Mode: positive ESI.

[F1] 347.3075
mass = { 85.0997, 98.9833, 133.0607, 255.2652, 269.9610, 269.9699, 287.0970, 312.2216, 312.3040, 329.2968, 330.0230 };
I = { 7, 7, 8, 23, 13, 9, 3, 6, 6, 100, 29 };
Tentative formulas, best first: C22H39N2O+ 0.31. Neutral losses: H2O to 329.2968. RT = 190 s

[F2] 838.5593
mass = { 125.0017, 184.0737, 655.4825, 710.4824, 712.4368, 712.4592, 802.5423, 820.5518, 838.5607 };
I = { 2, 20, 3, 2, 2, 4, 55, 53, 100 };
Tentatively the lipid PC 38:6;O2 (C46H80NO10P, [M+H]+). RT = 191 s

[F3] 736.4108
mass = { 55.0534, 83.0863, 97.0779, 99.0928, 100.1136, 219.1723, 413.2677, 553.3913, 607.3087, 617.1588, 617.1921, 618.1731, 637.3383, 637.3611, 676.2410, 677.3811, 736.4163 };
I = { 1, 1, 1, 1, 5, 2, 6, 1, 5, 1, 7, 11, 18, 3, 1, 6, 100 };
Fragments with one fitting formula: 99.0928 C5H11N2+, 83.0863 C6H11+, 55.0534 C4H7+. RT = 205 s

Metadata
Method: positive mode
Run type: pooled QC
Study: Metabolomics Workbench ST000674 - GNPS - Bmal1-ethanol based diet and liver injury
